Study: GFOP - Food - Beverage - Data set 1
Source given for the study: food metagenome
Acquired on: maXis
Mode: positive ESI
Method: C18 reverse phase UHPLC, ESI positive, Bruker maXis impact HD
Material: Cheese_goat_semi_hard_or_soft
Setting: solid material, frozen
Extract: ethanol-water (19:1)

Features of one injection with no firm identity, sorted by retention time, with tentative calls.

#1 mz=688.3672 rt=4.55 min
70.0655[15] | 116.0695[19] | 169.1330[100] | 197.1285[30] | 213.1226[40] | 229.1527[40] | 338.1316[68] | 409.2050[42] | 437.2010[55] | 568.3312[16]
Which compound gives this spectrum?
Fragments with one fitting formula: 70.0655 C4H8N+. Often a marker: 70.0655 (proline immonium); isomers are possible. No confident formula. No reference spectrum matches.

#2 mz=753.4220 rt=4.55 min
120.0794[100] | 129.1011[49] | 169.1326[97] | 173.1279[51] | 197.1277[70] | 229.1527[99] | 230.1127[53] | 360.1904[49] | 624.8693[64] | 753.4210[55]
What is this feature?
No confident formula. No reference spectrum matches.

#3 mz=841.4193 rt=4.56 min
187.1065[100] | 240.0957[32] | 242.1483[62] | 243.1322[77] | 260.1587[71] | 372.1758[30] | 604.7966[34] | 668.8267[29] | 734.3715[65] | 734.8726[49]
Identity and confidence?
No confident formula. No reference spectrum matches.

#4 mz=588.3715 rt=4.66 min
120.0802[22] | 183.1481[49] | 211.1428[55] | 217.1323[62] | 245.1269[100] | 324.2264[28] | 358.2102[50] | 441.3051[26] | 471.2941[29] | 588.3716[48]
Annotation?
Fragments with one fitting formula: 120.0802 C8H10N+. Often a marker: 120.0802 (phenylalanine immonium); isomers are possible. No confident formula. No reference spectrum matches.

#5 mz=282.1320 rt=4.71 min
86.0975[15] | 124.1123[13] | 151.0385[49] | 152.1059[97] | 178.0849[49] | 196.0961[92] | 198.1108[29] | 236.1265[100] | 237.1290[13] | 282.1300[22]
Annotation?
Tentative composition C12H21NNaO5+. This ion alone may not settle the call. (p = 0.78).
Peak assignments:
  86.0975 C5H12N+ (C7H9NaO5 lost)
  124.1123 C8H14N+ (C4H7NaO5 lost)
  151.0385 C8H7O3+ (C4H14NNaO2 lost)
  178.0849 C8H13NNaO2+ (C4H8O3 lost)
  196.0961 C10H14NO3+ (C2H7NaO2 lost)
  198.1108 C8H17NNaO3+ (C4H4O2 lost)
  236.1265 C11H19NNaO3+ (CH2O2 lost)
  282.1300 C12H21NNaO5+ precursor

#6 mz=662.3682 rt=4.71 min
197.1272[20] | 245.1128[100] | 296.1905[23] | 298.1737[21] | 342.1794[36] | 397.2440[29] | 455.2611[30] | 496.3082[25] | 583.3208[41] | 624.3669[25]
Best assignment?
No confident formula. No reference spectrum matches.

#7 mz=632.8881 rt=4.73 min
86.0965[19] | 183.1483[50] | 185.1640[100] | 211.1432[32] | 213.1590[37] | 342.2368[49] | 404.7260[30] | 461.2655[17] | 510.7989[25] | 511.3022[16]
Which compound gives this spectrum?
Fragments with one fitting formula: 86.0965 C5H12N+. Often a marker: 86.0965 (leucine or isoleucine immonium); isomers are possible. No confident formula. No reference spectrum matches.

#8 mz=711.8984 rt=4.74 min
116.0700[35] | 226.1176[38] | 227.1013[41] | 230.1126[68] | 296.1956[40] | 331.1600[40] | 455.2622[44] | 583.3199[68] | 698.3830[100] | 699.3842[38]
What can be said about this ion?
Fragments with one fitting formula: 116.0700 C5H10NO2+. No confident formula. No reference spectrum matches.

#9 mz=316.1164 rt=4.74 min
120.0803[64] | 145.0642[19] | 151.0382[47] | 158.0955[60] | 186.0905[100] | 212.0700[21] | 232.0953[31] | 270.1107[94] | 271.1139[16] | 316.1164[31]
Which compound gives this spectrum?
Reads as calcium adduct ion (CaC11H22N3O5+). (p = 0.54)

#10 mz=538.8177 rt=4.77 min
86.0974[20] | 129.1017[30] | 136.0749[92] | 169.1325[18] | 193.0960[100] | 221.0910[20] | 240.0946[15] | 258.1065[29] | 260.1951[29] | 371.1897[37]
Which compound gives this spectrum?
Fragments with one fitting formula: 86.0974 C5H12N+. Often a marker: 86.0974 (leucine or isoleucine immonium); isomers are possible. No confident formula. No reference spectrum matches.

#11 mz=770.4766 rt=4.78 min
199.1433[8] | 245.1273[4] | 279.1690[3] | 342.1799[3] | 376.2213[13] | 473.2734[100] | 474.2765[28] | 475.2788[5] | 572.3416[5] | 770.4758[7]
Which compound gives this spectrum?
Ion C40H64N7O8+, likely [M+H]+ of C40H63N7O8; structure open. A better scan would help confirm this. (p = 0.77).
Possible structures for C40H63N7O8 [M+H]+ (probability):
  CC(C)CC(NC(=O)C(Cc1ccccc1)NC(=O)C1CCCN1C(=O)C1CCCN1C(=O)C(NC(=O)C(NC(=O)C(N)C(C)C)C(C)C)C(C)C)C(=O)O (in silico), p=11%
  none of these, p=89%
Peak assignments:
  473.2734 C20H37N6O7+
  572.3416 C25H46N7O8+ (C15H18 lost)
  770.4758 C40H64N7O8+ precursor

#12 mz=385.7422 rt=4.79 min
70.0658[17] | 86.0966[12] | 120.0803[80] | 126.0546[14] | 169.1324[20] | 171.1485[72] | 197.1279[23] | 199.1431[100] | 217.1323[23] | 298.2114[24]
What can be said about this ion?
Fragments with one fitting formula: 120.0803 C8H10N+, 86.0966 C5H12N+, 70.0658 C4H8N+. Often a marker: 120.0803 (phenylalanine immonium), 70.0658 (proline immonium); isomers are possible. No confident formula. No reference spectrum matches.

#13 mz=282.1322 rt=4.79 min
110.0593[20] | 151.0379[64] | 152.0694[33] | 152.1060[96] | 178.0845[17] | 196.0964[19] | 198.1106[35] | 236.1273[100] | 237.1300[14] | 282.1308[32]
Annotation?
Tentative composition C12H21NNaO5+. This ion alone may not settle the call. (p = 0.56).
Peak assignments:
  152.0694 C6H11NNaO2+ (C6H10O3 lost)
  178.0845 C8H13NNaO2+ (C4H8O3 lost)
  196.0964 C10H14NO3+ (C2H7NaO2 lost)
  198.1106 C8H17NNaO3+ (C4H4O2 lost)
  236.1273 C11H19NNaO3+ (CH2O2 lost)
  282.1308 C12H21NNaO5+ precursor

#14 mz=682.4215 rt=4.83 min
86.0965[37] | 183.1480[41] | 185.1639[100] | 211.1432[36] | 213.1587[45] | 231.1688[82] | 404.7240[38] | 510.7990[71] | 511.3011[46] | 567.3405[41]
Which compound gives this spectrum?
Fragments with one fitting formula: 86.0965 C5H12N+. Often a marker: 86.0965 (leucine or isoleucine immonium); isomers are possible. No confident formula. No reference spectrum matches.

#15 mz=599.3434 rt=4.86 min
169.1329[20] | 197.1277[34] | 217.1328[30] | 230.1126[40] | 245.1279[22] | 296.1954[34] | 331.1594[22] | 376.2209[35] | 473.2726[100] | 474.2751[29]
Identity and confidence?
No confident formula. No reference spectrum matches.

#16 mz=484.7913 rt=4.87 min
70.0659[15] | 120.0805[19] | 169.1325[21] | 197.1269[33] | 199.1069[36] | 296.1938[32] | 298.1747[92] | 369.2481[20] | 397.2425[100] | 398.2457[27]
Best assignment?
Fragments with one fitting formula: 120.0805 C8H10N+, 70.0659 C4H8N+. Often a marker: 120.0805 (phenylalanine immonium), 70.0659 (proline immonium); isomers are possible. No confident formula. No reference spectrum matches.

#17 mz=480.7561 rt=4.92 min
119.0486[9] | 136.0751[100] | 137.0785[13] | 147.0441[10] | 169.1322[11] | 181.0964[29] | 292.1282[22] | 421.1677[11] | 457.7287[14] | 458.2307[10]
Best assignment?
No confident formula. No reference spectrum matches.

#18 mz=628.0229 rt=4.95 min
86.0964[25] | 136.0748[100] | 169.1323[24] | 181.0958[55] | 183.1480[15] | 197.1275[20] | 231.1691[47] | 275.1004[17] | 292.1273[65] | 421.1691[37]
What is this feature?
Fragments with one fitting formula: 86.0964 C5H12N+. Often a marker: 86.0964 (leucine or isoleucine immonium); isomers are possible. No confident formula. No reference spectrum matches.

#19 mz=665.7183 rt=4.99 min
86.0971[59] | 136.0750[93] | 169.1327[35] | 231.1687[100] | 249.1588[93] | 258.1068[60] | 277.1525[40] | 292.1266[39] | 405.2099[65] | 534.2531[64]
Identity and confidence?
Fragments with one fitting formula: 86.0971 C5H12N+. Often a marker: 86.0971 (leucine or isoleucine immonium); isomers are possible. No confident formula. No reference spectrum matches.

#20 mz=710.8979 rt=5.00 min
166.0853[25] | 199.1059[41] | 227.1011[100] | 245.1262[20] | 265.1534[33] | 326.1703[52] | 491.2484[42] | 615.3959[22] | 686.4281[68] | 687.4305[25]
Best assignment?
No confident formula. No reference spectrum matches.

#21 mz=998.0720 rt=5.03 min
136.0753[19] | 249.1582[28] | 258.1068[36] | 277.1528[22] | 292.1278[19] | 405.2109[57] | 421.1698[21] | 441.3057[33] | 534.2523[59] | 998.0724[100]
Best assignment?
No confident formula. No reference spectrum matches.

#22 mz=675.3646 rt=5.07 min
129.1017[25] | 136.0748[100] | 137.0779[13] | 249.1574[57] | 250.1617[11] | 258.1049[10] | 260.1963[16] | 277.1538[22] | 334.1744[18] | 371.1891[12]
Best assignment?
No confident formula. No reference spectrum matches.

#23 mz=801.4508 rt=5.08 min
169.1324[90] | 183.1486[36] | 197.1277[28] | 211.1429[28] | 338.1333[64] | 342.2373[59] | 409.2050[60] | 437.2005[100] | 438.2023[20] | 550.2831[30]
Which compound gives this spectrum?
No confident formula. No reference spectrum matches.

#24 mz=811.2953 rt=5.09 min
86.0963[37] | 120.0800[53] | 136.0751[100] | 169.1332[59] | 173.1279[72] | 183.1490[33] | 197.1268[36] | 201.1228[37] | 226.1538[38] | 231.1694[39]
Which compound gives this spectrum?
Fragments with one fitting formula: 86.0963 C5H12N+. Often a marker: 86.0963 (leucine or isoleucine immonium); isomers are possible. No confident formula. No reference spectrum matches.

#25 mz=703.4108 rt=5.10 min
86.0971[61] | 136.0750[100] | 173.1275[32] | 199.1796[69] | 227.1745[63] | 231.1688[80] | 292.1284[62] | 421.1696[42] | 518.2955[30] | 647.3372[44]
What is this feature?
Fragments with one fitting formula: 86.0971 C5H12N+. Often a marker: 86.0971 (leucine or isoleucine immonium); isomers are possible. No confident formula. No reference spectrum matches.

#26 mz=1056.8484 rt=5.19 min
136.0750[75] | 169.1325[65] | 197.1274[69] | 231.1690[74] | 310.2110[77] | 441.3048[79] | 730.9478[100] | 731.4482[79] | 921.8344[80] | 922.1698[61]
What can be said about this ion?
No confident formula. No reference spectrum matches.

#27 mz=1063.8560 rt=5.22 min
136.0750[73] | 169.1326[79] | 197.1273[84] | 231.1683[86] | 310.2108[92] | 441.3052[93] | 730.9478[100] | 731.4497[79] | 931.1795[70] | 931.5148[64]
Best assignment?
No confident formula. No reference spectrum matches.

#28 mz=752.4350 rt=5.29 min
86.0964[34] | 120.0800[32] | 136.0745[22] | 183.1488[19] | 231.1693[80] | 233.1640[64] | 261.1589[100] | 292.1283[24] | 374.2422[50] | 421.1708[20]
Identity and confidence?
Fragments with one fitting formula: 86.0964 C5H12N+. Often a marker: 86.0964 (leucine or isoleucine immonium); isomers are possible. No confident formula. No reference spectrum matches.

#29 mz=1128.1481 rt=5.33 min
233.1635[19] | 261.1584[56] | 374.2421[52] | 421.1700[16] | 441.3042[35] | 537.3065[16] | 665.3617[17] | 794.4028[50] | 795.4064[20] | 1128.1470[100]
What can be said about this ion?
No confident formula. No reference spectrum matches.

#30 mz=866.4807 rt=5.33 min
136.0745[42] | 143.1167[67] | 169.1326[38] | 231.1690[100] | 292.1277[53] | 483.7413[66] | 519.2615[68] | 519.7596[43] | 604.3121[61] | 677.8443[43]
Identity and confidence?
No confident formula. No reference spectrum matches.

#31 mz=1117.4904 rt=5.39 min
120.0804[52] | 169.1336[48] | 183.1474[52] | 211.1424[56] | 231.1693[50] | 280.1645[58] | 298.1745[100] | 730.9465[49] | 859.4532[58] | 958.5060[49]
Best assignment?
Fragments with one fitting formula: 120.0804 C8H10N+. Often a marker: 120.0804 (phenylalanine immonium); isomers are possible. No confident formula. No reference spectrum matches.

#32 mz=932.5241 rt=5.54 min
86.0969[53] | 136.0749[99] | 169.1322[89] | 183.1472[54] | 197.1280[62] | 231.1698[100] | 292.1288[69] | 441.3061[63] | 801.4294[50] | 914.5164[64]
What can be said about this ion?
Tentative composition C46H78NO18+. This ion alone may not settle the call.

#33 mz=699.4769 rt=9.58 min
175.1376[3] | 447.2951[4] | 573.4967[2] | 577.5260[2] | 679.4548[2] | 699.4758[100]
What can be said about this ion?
Tentative composition C39H70O8P+. The selected precursor is its M+2 isotope peak.

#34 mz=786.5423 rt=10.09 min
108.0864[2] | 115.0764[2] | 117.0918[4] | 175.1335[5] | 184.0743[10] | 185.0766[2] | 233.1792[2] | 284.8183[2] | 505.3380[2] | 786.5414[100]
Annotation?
Tentative composition C46H77NO7P+. This ion alone may not settle the call. (p = 0.75).
Peak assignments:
  115.0764 C6H11O2+
  117.0918 C6H13O2+
  175.1335 C9H19O3+
  184.0743 C5H15NO4P+
  233.1792 C15H23NO+•
  786.5414 C46H77NO7P+ precursor
